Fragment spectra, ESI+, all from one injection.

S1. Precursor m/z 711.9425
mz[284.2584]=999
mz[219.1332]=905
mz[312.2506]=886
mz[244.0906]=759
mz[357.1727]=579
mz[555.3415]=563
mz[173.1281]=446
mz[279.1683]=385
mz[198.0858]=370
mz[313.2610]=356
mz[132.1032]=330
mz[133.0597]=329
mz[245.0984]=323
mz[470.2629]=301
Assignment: Unknown. RT = 7.2 min

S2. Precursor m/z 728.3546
mz[243.1078]=999
mz[372.1497]=654
mz[500.2073]=572
mz[229.1541]=545
mz[389.1761]=303
mz[132.0764]=227 C4H10N3O2+
mz[226.0815]=217
mz[501.2120]=186
mz[355.1227]=166
mz[339.2017]=149
mz[483.1814]=130
mz[728.3520]=127 C30H50N9O12+ (precursor)
mz[244.1095]=115
mz[258.1088]=114
Assignment: Likely formula C30H49N9O12 ([M+H]+, ion C30H50N9O12+). (p = 0.75). RT = 2.3 min

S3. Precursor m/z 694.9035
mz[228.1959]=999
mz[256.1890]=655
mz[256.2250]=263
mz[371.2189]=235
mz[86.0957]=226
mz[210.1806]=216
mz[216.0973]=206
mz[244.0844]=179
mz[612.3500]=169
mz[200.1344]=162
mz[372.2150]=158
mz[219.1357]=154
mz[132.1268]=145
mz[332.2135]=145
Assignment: Fragments with one fitting formula: 86.0957 C5H12N+. RT = 6.9 min

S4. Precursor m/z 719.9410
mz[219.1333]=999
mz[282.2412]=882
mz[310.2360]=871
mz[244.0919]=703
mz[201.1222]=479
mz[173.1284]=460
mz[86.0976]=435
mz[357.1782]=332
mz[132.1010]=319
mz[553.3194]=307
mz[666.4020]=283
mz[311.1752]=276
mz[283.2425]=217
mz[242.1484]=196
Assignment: Fragments with one fitting formula: 86.0976 C5H12N+. RT = 7.2 min

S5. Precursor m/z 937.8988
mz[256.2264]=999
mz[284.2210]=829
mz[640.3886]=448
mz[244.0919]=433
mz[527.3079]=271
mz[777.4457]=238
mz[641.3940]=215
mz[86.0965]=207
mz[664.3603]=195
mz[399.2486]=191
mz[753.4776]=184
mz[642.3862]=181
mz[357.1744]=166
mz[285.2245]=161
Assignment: Fragments with one fitting formula: 86.0965 C5H12N+. RT = 7.4 min

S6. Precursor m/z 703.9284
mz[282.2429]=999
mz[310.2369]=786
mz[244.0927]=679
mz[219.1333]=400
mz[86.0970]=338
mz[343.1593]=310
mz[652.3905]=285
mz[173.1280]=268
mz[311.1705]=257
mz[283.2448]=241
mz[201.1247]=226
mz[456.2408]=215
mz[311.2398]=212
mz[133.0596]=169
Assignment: Fragments with one fitting formula: 86.0970 C5H12N+. RT = 7.5 min

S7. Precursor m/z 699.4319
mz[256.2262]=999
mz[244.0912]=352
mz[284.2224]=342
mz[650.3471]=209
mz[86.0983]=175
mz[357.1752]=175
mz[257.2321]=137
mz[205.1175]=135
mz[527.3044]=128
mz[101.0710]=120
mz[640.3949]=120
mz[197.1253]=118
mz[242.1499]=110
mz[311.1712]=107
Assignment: Fragments with one fitting formula: 101.0710 C4H9N2O+, 86.0983 C5H12N+. RT = 7.2 min

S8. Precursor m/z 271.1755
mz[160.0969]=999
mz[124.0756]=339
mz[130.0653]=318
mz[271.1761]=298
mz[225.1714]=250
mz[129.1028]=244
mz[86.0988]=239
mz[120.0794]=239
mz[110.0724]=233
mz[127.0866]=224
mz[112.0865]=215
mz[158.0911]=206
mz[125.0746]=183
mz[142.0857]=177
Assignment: Precursor loses CH2O2 to 225.1714. Ranked ion formulas (unconfirmed): C12H23N4O3+ (79% of fragment height). The first would be C12H22N4O3 as [M+H]+. If C12H23N4O3+: fragments: 225.1714 C11H21N4O+, 160.0969 C7H14NO3+, 158.0911 C6H12N3O2+, 142.0857 C7H12NO2+, 130.0653 C9H8N+, 129.1028 C6H13N2O+, 127.0866 C6H11N2O+, 124.0756 C7H10NO+, 120.0794 C8H10N+, 112.0865 C5H10N3+, 110.0724 C5H8N3+. RT = 2.1 min

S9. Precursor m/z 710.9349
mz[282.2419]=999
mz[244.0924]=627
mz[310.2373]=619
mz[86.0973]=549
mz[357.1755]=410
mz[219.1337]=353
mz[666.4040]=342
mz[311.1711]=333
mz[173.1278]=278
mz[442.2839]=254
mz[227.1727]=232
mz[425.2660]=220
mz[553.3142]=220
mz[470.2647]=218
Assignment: Fragments with one fitting formula: 86.0973 C5H12N+. RT = 7.7 min

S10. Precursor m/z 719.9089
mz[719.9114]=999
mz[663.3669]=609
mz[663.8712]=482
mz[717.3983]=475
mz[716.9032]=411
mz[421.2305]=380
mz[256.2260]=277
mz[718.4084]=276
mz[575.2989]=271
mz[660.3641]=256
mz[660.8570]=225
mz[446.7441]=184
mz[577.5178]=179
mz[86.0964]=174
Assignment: Fragments with one fitting formula: 86.0964 C5H12N+. RT = 6.7 min

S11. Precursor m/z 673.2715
mz[349.0042]=999
mz[673.2667]=954 C26H52NaO14P2+ (precursor)
mz[325.2728]=592
mz[256.9587]=261
mz[195.0023]=247 C3H9NaO6P+
mz[176.9931]=243
mz[326.2763]=236
mz[269.0351]=232
mz[350.0095]=232
mz[330.9954]=229
mz[519.2717]=222
mz[427.2217]=165
mz[423.0437]=108
mz[120.0852]=103
Assignment: Best ion formula, uncertain: C26H52NaO14P2+. (p = 0.65). RT = 6.1 min

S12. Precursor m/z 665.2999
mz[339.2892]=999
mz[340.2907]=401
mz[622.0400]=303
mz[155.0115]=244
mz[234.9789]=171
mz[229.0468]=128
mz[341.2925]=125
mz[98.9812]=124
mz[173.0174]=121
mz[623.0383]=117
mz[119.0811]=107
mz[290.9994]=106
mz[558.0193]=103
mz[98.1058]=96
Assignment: No annotation. RT = 6.3 min

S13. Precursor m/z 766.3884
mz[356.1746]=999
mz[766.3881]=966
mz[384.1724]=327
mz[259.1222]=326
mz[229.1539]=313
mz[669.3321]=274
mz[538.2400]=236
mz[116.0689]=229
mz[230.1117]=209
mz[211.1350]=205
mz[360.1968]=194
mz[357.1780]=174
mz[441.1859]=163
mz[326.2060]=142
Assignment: Fragments with one fitting formula: 116.0689 C5H10NO2+. RT = 4.5 min

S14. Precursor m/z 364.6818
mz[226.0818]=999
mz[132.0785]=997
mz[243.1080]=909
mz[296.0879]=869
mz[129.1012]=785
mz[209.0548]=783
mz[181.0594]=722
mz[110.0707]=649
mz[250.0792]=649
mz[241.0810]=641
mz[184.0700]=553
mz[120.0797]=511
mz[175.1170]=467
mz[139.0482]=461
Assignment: Unassigned. RT = 2.3 min

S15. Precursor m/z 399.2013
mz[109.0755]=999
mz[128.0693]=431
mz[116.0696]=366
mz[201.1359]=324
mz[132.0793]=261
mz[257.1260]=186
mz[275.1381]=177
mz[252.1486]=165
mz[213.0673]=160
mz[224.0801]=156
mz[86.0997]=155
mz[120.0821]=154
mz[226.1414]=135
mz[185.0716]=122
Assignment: Fragments with one fitting formula: 116.0696 C5H10NO2+. RT = 4.3 min

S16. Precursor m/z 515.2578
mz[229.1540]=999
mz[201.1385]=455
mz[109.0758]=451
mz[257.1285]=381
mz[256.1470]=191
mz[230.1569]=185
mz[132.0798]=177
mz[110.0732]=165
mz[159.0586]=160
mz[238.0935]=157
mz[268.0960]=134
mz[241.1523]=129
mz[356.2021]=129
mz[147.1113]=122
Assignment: Fragments with one fitting formula: 147.1113 C6H15N2O2+. Ranked ion formulas (unconfirmed): C28H39N2O5S+ (92% of fragment height). RT = 4.9 min

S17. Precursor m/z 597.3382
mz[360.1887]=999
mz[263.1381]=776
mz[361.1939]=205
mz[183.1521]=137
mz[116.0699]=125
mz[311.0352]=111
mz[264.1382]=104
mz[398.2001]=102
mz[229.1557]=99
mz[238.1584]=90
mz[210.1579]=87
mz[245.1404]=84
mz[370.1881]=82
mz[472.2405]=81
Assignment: Fragments with one fitting formula: 116.0699 C5H10NO2+. Ranked ion formulas (unconfirmed): C30H49N2O10+ (91% of fragment height). RT = 4.7 min

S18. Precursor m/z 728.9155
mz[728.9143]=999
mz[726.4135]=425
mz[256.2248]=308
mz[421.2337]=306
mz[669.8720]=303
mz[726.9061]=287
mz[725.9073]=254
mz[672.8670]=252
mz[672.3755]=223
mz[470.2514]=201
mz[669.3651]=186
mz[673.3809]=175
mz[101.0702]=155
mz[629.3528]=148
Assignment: Fragments with one fitting formula: 101.0702 C4H9N2O+. RT = 6.8 min

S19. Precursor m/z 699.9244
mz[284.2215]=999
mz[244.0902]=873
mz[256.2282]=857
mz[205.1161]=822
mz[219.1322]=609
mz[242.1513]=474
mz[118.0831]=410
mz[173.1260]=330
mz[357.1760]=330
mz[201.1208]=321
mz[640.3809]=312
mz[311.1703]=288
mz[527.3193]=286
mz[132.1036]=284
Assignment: Fragments with one fitting formula: 132.1036 C6H14NO2+. RT = 6.6 min

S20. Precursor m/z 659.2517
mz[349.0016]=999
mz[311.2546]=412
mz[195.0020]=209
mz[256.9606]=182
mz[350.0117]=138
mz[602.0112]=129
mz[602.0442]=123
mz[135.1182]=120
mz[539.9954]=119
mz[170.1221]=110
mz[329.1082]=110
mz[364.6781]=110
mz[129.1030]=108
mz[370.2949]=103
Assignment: Fragments with one fitting formula: 135.1182 C10H15+. RT = 5.7 min

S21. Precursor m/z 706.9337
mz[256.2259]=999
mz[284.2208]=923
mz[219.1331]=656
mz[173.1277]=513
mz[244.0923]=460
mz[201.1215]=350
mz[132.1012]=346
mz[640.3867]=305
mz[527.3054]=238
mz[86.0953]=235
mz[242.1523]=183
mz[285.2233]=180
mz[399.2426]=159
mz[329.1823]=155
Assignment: Fragments with one fitting formula: 86.0953 C5H12N+. RT = 6.8 min

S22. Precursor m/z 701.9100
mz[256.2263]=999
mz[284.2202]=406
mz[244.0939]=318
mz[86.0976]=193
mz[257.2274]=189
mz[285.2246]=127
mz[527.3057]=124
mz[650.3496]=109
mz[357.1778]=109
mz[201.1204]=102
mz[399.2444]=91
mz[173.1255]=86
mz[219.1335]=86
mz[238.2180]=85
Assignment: Fragments with one fitting formula: 86.0976 C5H12N+. RT = 7.1 min

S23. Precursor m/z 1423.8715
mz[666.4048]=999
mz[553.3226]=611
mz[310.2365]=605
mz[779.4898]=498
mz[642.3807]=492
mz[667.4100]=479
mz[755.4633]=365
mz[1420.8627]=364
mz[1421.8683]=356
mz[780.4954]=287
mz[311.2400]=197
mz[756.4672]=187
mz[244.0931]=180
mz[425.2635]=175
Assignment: Unassigned. RT = 7.8 min

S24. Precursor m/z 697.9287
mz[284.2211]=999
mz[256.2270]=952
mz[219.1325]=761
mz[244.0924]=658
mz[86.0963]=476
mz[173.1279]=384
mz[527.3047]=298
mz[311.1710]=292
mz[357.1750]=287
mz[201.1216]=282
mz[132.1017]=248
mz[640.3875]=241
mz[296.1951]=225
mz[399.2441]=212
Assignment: Fragments with one fitting formula: 86.0963 C5H12N+. RT = 6.7 min

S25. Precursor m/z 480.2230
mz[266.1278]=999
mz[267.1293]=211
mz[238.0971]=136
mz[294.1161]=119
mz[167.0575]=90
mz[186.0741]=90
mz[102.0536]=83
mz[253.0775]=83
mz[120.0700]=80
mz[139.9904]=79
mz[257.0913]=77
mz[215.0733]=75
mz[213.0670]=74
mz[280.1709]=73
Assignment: Fragments with one fitting formula: 102.0536 C4H8NO2+. RT = 5.2 min

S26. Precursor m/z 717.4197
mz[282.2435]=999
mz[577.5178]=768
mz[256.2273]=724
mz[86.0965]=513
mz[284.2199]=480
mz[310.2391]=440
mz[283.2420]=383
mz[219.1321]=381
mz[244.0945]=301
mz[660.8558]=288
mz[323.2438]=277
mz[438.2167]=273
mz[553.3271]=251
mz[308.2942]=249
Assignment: Fragments with one fitting formula: 86.0965 C5H12N+. RT = 7.5 min

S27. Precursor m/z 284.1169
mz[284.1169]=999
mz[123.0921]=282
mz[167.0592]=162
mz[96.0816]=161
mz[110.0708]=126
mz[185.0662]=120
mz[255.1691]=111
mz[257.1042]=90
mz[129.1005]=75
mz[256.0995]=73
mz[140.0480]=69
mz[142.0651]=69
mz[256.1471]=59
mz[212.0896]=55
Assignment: Precursor loses HCN to 257.1042. Fragments with one fitting formula: 96.0816 C6H10N+. RT = 4.3 min

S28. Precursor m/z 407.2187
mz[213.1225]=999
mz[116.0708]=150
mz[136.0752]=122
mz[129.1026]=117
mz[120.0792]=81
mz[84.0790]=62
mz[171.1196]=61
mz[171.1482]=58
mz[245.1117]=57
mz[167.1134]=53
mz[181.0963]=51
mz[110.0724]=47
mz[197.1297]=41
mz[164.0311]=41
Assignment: Fragments with one fitting formula: 116.0708 C5H10NO2+, 84.0790 C5H10N+. RT = 2.1 min

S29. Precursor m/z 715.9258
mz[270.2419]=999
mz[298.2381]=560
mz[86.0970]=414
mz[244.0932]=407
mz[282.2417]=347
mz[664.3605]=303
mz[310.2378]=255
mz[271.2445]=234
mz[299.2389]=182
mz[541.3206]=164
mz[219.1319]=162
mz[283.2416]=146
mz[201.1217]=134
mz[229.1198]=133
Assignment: Fragments with one fitting formula: 86.0970 C5H12N+. RT = 7.6 min

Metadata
Source given for the study: environmental samples
MS platform: maXis
Preparation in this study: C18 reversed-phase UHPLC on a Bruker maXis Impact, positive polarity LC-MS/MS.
Study design: Bacteria isolated from several cave sites were profiled by untargeted LC-MS/MS metabolomics. Samples were run on multi-well plates together with blank and wash runs.
Setting: cave
Material: bacterial isolate
Project: Cave Bacteria Metabolic Profiling
Repository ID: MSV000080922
